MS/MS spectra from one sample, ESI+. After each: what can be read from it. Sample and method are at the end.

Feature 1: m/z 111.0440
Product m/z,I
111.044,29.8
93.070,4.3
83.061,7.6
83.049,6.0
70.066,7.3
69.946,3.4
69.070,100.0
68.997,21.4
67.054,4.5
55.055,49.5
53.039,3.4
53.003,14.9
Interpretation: Small ions: 83.049 C5H7O+, 55.055 C4H7+. RT 4.0 min.

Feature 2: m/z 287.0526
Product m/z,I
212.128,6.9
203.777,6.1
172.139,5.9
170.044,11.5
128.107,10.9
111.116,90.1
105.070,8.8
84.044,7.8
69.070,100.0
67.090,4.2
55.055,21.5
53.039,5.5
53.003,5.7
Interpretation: Small ions: 105.070 C8H9+, 84.044 C4H6NO+, 69.070 C5H9+, 55.055 C4H7+, 53.039 C4H5+. RT 4.0 min.

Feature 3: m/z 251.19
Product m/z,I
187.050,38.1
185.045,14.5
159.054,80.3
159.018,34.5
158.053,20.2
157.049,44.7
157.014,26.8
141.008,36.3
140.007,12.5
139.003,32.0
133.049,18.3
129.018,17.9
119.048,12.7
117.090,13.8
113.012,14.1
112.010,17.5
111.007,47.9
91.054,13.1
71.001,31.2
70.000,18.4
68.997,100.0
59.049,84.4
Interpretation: Small ions: 59.049 C3H7O+. RT 4.0 min.

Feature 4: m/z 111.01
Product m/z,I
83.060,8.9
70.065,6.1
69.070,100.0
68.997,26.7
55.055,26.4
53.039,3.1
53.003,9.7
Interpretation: Not annotated. RT 4.0 min.

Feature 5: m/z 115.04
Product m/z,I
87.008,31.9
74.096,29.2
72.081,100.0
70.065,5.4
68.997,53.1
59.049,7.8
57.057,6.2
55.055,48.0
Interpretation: Small ions: 87.008 C3H3O3+, 59.049 C3H7O+. RT 4.0 min.

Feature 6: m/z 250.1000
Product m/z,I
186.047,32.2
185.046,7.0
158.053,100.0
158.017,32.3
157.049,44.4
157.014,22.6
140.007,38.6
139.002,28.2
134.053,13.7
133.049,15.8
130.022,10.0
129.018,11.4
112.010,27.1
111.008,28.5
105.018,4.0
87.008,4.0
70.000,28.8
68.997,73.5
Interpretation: Best ion formula, uncertain: C10H17O7+. What was isolated is the M+1 isotope of that ion. RT 4.0 min.

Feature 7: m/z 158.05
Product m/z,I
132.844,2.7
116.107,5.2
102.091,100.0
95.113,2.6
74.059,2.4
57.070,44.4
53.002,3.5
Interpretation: No annotation. RT 4.1 min.

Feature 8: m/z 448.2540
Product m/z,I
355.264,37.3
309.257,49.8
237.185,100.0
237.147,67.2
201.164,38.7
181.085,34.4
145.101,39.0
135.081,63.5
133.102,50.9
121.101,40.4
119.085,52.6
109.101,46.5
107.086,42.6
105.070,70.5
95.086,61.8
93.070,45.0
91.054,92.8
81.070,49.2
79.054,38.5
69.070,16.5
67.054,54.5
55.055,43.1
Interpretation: Small ions: 135.081 C9H11O+, 121.101 C9H13+, 109.101 C8H13+, 107.086 C8H11+, 105.070 C8H9+, 95.086 C7H11+, 93.070 C7H9+, 91.054 C7H7+, 81.070 C6H9+, 79.054 C6H7+, 69.070 C5H9+, 67.054 C5H7+, 55.055 C4H7+. Possible markers: 91.054 (benzyl or tropylium). RT 4.1 min.

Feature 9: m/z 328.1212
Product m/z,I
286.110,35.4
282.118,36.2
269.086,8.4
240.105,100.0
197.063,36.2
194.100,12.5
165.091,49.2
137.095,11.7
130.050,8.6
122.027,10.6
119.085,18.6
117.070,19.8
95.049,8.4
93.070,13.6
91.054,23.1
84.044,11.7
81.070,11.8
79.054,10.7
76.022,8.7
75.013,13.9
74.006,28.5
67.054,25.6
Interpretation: Small ions: 130.050 C5H8NO3+, 119.085 C9H11+, 117.070 C9H9+, 95.049 C6H7O+, 93.070 C7H9+, 91.054 C7H7+, 84.044 C4H6NO+, 81.070 C6H9+, 79.054 C6H7+, 67.054 C5H7+. Possible markers: 91.054 (benzyl or tropylium). RT 4.1 min.

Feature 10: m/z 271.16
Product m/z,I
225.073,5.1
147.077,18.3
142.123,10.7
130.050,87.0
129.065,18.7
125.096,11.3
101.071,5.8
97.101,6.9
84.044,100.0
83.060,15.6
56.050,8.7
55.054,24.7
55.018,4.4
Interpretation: Small ions: 101.071 C4H9N2O+, 84.044 C4H6NO+, 83.060 C4H7N2+, 56.050 C3H6N+, 55.054 C4H7+. Possible markers: 84.044 (glutamate or glutamine fragment). RT 4.1 min.

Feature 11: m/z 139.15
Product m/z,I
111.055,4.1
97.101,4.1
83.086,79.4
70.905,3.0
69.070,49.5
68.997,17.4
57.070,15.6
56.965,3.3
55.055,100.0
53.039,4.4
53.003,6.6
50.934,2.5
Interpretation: Small ions: 83.086 C6H11+, 69.070 C5H9+, 57.070 C4H9+. RT 4.1 min.

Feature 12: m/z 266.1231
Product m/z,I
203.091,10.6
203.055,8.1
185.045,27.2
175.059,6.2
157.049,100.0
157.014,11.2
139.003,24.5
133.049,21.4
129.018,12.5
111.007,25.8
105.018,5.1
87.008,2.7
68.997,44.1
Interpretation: Small ions: 133.049 C5H9O4+, 105.018 C3H5O4+. RT 4.1 min.

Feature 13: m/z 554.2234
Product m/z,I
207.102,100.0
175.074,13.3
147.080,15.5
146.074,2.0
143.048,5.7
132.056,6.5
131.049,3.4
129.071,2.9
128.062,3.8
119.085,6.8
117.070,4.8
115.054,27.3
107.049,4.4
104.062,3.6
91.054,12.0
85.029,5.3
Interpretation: Small ions: 119.085 C9H11+, 115.054 C9H7+, 91.054 C7H7+, 85.029 C4H5O2+. RT 4.2 min.

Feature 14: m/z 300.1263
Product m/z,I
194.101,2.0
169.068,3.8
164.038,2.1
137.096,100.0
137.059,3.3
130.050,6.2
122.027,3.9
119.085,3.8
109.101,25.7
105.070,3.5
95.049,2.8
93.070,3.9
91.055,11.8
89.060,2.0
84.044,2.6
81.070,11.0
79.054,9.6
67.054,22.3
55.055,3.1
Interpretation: Small ions: 137.096 C9H13O+, 130.050 C5H8NO3+, 109.101 C8H13+, 91.055 C7H7+, 81.070 C6H9+, 79.054 C6H7+, 67.054 C5H7+. RT 4.2 min.

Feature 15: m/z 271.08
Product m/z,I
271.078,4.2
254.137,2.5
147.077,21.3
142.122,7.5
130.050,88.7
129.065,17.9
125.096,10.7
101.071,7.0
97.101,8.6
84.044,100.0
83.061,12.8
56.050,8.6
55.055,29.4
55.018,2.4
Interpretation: Small ions: 147.077 C5H11N2O3+, 130.050 C5H8NO3+, 125.096 C8H13O+, 101.071 C4H9N2O+, 97.101 C7H13+, 84.044 C4H6NO+, 83.061 C4H7N2+, 56.050 C3H6N+, 55.055 C4H7+. Possible markers: 84.044 (glutamate or glutamine fragment). RT 4.2 min.

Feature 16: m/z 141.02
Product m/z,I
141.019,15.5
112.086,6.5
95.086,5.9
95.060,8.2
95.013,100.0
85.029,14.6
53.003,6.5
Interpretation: Small ions: 95.013 C5H3O2+, 85.029 C4H5O2+. RT 4.2 min.

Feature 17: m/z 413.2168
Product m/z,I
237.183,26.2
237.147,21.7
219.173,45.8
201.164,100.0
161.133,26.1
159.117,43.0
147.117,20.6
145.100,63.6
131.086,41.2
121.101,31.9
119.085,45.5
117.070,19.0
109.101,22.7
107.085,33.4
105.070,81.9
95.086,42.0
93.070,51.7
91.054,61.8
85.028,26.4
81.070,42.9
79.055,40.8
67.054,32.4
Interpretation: Small ions: 159.117 C12H15+, 131.086 C10H11+, 121.101 C9H13+, 119.085 C9H11+, 117.070 C9H9+, 109.101 C8H13+, 107.085 C8H11+, 105.070 C8H9+, 95.086 C7H11+, 93.070 C7H9+, 91.054 C7H7+, 85.028 C4H5O2+, 81.070 C6H9+, 79.055 C6H7+, 67.054 C5H7+. Possible markers: 91.054 (benzyl or tropylium). RT 4.2 min.

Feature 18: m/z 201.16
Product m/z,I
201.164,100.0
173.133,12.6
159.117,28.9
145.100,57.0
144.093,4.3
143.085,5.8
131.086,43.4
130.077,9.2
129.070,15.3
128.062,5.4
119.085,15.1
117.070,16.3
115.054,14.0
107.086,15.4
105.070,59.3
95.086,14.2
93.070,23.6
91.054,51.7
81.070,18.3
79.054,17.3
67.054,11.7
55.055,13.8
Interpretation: Small ions: 107.086 C8H11+, 95.086 C7H11+, 93.070 C7H9+, 81.070 C6H9+, 79.054 C6H7+, 67.054 C5H7+, 55.055 C4H7+. RT 4.2 min.

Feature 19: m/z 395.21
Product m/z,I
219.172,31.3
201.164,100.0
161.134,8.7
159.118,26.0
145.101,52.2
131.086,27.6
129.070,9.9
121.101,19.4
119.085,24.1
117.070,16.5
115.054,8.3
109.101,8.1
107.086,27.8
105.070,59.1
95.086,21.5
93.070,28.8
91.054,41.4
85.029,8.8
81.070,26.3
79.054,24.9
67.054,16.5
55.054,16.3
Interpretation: Small ions: 131.086 C10H11+, 129.070 C10H9+, 121.101 C9H13+, 119.085 C9H11+, 117.070 C9H9+, 115.054 C9H7+, 109.101 C8H13+, 107.086 C8H11+, 105.070 C8H9+, 95.086 C7H11+, 93.070 C7H9+, 91.054 C7H7+, 85.029 C4H5O2+, 81.070 C6H9+, 79.054 C6H7+, 67.054 C5H7+, 55.054 C4H7+. Possible markers: 91.054 (benzyl or tropylium). RT 4.2 min.

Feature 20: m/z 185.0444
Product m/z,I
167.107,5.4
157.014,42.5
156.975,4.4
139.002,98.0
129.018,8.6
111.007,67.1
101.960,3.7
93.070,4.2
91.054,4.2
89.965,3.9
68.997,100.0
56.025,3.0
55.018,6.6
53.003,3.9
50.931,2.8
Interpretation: Small ions: 129.018 C5H5O4+, 111.007 C5H3O3+, 55.018 C3H3O+. RT 4.2 min.

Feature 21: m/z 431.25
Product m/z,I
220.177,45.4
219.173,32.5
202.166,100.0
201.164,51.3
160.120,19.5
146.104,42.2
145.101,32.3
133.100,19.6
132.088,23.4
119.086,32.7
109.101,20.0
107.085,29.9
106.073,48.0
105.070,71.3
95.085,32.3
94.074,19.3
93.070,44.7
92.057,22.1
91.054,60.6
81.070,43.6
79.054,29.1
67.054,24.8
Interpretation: Small ions: 145.101 C11H13+, 119.086 C9H11+, 109.101 C8H13+, 107.085 C8H11+, 105.070 C8H9+, 95.085 C7H11+, 93.070 C7H9+, 91.054 C7H7+, 81.070 C6H9+, 79.054 C6H7+, 67.054 C5H7+. Possible markers: 91.054 (benzyl or tropylium). RT 4.2 min.

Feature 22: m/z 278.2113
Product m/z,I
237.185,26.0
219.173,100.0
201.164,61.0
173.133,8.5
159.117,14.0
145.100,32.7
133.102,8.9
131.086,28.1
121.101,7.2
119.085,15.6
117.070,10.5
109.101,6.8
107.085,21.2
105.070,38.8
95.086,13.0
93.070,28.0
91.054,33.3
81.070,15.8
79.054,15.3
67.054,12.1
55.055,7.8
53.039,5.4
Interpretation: Small ions: 159.117 C12H15+, 131.086 C10H11+, 121.101 C9H13+, 119.085 C9H11+, 117.070 C9H9+, 109.101 C8H13+, 107.085 C8H11+, 105.070 C8H9+, 95.086 C7H11+, 93.070 C7H9+, 91.054 C7H7+, 81.070 C6H9+, 79.054 C6H7+, 67.054 C5H7+, 55.055 C4H7+, 53.039 C4H5+. Possible markers: 91.054 (benzyl or tropylium). RT 4.2 min.

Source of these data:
Source: Homo sapiens
Mass spectrometer: Q Exactive
Study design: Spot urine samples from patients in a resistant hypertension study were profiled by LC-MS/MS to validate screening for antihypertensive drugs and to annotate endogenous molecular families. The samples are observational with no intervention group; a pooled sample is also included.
Sample: method: pHILIC, Q Exactive, positive mode MS/MS; smoking: Smoker; material: urine; clinical group: resistant hypertension patients; extract: chloroform/methanol/water (1:3:1)
Data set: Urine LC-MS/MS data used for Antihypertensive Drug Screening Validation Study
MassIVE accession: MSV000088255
